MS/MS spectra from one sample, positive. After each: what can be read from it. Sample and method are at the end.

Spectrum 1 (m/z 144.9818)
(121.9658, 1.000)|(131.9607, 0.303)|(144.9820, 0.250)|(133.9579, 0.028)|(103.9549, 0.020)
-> Likely inorganic or metal-containing ion. Estimated probability 0.80. RT 520 s.

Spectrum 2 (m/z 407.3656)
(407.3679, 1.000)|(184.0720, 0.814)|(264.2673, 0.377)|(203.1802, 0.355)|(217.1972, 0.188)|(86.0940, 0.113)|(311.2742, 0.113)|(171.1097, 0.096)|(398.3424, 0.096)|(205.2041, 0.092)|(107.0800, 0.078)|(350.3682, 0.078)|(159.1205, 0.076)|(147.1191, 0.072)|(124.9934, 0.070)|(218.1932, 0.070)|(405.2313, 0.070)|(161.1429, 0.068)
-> Unassigned. RT 522 s.

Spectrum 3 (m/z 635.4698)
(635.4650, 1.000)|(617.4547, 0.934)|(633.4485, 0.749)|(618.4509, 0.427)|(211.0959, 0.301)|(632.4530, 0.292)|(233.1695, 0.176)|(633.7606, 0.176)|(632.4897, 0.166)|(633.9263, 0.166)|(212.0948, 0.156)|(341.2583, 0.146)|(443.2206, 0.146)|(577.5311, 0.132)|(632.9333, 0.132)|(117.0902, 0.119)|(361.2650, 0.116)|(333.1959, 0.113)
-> Precursor loses H2O to 617.4547. Low-mass fragments fit 117.0902 C6H13O2+. RT 522 s.

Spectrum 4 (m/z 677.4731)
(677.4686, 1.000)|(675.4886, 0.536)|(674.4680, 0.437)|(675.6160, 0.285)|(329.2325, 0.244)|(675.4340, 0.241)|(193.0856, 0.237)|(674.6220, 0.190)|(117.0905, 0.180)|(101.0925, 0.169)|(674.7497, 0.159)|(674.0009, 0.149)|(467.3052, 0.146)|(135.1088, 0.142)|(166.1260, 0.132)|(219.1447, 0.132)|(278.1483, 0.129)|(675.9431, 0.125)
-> Low-mass fragments fit 117.0905 C6H13O2+. RT 522 s.

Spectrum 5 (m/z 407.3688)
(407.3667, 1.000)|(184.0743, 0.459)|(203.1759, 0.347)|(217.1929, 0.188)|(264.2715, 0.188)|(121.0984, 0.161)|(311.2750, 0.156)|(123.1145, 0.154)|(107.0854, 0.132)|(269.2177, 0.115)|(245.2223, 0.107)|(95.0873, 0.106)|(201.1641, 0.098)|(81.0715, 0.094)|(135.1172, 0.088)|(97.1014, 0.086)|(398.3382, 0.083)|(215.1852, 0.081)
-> Low-mass fragments fit 107.0854 C8H11+. RT 525 s.

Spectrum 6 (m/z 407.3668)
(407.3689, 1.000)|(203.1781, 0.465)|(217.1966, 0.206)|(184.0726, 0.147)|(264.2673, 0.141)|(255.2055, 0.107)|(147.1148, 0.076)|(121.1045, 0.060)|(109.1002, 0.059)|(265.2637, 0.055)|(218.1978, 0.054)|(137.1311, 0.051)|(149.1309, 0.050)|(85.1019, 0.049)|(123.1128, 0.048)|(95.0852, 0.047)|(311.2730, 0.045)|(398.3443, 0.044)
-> Low-mass fragments fit 149.1309 C11H17+, 137.1311 C10H17+, 109.1002 C8H13+, 95.0852 C7H11+. RT 525 s.

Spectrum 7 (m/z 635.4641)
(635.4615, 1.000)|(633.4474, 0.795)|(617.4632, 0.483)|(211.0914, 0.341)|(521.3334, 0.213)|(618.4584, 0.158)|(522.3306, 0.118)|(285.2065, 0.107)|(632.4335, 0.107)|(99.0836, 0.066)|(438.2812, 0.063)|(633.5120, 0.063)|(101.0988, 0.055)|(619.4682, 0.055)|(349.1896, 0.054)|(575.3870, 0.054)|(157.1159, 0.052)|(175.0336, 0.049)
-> Ion formula probably C41H63O5+. A better scan would help confirm this. RT 525 s.

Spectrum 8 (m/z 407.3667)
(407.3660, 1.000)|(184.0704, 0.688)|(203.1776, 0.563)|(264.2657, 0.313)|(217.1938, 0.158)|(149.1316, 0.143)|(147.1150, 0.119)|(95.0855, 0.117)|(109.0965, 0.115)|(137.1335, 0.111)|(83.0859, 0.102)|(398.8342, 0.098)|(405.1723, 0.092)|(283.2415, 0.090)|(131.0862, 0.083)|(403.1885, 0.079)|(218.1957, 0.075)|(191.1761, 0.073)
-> Low-mass fragments fit 149.1316 C11H17+, 95.0855 C7H11+. RT 526 s.

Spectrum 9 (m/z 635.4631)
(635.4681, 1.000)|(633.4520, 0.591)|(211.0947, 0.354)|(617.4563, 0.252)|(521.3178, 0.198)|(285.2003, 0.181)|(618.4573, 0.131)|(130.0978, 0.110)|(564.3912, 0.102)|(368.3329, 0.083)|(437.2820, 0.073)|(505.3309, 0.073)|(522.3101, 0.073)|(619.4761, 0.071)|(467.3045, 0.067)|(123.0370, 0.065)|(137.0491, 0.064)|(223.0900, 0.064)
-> Unknown. RT 526 s.

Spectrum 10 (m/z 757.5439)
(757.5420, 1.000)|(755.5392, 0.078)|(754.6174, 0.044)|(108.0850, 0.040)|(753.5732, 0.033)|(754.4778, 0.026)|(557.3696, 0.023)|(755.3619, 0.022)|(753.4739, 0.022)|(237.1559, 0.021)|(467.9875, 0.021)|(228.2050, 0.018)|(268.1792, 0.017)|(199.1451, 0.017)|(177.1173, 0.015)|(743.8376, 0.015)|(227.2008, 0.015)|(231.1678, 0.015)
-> Ion formula probably C40H78NaO11+. Another ion of the same compound would help confirm this. RT 527 s.

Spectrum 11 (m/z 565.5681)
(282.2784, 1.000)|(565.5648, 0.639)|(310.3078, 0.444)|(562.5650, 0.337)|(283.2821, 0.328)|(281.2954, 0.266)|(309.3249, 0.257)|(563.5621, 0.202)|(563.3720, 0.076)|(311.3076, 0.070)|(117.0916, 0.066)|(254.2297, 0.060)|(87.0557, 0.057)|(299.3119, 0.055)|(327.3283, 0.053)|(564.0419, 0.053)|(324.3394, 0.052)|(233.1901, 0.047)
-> Likely N-[2-(hexadecanoylamino)ethyl]octadecanamide, CCCCCCCCCCCCCCCCCC(=O)NCCNC(=O)CCCCCCCCCCCCCCC or a close isomer (C36H72N2O2, [M+H]+). Class: Fatty Acyls. A better scan would help confirm this. Estimated probability 0.73. RT 527 s.
Peak assignments: 565.5648 C36H73N2O2+ (precursor); 310.3078 C20H40NO+; 309.3249 C20H41N2+; 282.2784 C18H36NO+; 87.0557 C3H7N2O+
Candidates for C36H72N2O2 [M+H]+, with the chance of each: N-[2-(hexadecanoylamino)ethyl]octadecanamide, CCCCCCCCCCCCCCCCCC(=O)NCCNC(=O)CCCCCCCCCCCCCCC (73%); something else (27%)

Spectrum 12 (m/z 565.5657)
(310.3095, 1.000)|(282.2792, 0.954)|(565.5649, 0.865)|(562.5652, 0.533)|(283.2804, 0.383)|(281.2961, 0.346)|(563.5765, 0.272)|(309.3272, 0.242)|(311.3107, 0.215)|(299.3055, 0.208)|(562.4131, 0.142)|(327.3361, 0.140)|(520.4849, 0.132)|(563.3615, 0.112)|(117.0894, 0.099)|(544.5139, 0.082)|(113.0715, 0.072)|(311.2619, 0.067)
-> Ion formula C36H73N2O2+; adduct and structure open. A better scan would help confirm this. RT 529 s.

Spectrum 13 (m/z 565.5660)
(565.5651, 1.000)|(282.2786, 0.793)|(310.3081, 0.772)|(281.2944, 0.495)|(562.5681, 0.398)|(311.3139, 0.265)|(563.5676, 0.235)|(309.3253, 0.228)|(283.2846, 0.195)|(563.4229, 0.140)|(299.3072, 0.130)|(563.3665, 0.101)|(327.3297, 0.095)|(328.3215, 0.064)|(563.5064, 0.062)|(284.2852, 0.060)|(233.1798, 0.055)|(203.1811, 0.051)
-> Likely N-[2-(hexadecanoylamino)ethyl]octadecanamide, CCCCCCCCCCCCCCCCCC(=O)NCCNC(=O)CCCCCCCCCCCCCCC or a close isomer (C36H72N2O2, [M+H]+). Class: Fatty Acyls. Estimated probability 0.72. RT 530 s.
Peak assignments: 565.5651 C36H73N2O2+ (precursor); 310.3081 C20H40NO+; 309.3253 C20H41N2+; 282.2786 C18H36NO+; 281.2944 C18H37N2+
Candidates for C36H72N2O2 [M+H]+, with the chance of each: N-[2-(hexadecanoylamino)ethyl]octadecanamide, CCCCCCCCCCCCCCCCCC(=O)NCCNC(=O)CCCCCCCCCCCCCCC (72%); something else (28%)

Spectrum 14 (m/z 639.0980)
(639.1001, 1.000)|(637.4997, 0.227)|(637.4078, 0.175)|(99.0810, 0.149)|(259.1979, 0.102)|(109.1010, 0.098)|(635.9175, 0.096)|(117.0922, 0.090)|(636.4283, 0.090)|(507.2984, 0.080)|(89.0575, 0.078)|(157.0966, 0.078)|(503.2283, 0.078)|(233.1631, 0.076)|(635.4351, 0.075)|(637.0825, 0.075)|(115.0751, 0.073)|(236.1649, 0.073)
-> Low-mass fragments fit 157.0966 C7H13N2O2+, 115.0751 C6H11O2+, 109.1010 C8H13+. RT 531 s.

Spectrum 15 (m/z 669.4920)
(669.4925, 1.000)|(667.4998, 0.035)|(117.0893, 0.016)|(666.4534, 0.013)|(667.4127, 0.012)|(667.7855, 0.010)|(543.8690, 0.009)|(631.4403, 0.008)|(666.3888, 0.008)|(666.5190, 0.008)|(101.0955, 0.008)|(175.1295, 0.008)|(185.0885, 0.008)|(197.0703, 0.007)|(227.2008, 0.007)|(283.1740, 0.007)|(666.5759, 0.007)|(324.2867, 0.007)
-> Low-mass fragments fit 101.0955 C6H13O+. RT 532 s.

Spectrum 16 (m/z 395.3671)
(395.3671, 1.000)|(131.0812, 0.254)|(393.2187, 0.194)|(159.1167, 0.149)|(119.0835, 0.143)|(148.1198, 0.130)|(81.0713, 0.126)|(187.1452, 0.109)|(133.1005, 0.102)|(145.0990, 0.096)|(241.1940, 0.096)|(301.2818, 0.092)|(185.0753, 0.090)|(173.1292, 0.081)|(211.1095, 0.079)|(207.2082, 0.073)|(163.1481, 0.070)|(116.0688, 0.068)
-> Low-mass fragments fit 133.1005 C10H13+. RT 534 s.

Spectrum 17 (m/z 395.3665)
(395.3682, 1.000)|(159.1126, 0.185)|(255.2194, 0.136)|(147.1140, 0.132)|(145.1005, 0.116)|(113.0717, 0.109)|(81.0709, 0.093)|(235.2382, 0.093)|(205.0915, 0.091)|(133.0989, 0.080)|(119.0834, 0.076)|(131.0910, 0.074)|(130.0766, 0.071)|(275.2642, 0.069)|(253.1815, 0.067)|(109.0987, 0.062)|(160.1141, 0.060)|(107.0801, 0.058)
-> Low-mass fragments fit 145.1005 C11H13+, 107.0801 C3H11N2O2+. RT 536 s.

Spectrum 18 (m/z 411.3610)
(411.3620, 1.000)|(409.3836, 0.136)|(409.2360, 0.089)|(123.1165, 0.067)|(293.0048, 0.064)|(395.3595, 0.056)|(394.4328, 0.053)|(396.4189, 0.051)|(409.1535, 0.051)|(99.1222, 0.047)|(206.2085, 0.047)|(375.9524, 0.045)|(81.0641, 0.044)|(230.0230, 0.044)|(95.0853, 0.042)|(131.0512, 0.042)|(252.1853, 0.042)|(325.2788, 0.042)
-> Ion formula probably C29H47O+. A better scan would help confirm this. RT 540 s.

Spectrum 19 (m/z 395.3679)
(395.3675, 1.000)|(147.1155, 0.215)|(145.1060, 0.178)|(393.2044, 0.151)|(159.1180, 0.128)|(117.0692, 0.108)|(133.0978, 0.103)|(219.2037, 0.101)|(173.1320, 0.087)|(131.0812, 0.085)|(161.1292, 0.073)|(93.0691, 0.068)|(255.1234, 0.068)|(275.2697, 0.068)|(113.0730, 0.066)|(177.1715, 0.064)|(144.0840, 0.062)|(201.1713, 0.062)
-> Low-mass fragments fit 173.1320 C13H17+, 147.1155 C11H15+, 117.0692 C9H9+, 93.0691 C7H9+. RT 544 s.

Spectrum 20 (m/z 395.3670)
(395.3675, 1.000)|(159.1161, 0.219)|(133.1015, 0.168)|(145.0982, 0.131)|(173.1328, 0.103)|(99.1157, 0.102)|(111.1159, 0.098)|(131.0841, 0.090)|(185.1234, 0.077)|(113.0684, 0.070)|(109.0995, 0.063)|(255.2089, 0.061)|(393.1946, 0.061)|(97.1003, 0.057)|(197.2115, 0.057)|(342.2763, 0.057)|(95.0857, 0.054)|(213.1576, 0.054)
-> Low-mass fragments fit 159.1161 C12H15+, 131.0841 C10H11+, 111.1159 C8H15+, 99.1157 C7H15+, 97.1003 C7H13+. RT 545 s.

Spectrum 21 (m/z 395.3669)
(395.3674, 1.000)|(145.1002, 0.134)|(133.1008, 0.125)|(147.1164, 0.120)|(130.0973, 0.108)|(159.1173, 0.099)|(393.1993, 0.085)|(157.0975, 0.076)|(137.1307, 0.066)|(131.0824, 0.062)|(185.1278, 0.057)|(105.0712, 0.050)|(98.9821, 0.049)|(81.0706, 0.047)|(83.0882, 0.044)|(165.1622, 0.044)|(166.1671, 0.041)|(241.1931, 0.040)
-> Low-mass fragments fit 165.1622 C12H21+, 147.1164 C11H15+, 145.1002 C11H13+, 133.1008 C10H13+. Candidate ion formulas, none certain: C29H47+ (37% of fragment height). RT 546 s.

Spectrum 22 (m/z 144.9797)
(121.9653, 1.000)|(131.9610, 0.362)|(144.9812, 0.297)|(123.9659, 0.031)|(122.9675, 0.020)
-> Likely inorganic or metal-containing ion. Estimated probability 0.80. RT 564 s.

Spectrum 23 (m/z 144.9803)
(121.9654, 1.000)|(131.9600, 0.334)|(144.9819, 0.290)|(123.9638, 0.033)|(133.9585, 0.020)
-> Likely inorganic or metal-containing ion. A better scan would help confirm this. Estimated probability 0.78. RT 569 s.

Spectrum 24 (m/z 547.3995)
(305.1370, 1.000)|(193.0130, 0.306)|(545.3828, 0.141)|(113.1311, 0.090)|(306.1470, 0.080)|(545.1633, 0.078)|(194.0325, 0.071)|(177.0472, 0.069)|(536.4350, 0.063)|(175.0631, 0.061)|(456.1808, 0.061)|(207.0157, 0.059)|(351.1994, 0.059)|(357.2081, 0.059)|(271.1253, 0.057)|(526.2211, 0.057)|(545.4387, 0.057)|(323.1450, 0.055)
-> Ion C33H55O6+, likely [M+H]+ of C33H54O6; structure open. Class: Benzene and substituted derivatives. Estimated probability 0.89. RT 577 s.
Peak assignments: 305.1370 C17H21O5+; 113.1311 C8H17+
Candidates for C33H54O6 [M+H]+, with the chance of each: Tris(2-ethylhexyl)trimellitate, CCCCC(CC)COC(=O)c1ccc(C(=O)OCC(CC)CCCC)c(C(=O)OCC(CC)CCCC)c1 (30%); trioctyl benzene-1,2,4-tricarboxylate, CCCCCCCCOC(=O)c1ccc(C(=O)OCCCCCCCC)c(C(=O)OCCCCCCCC)c1 (24%); something else (46%)

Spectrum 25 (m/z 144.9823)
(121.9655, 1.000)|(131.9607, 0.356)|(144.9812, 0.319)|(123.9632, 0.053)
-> Likely inorganic or metal-containing ion. Estimated probability 0.80. RT 581 s.
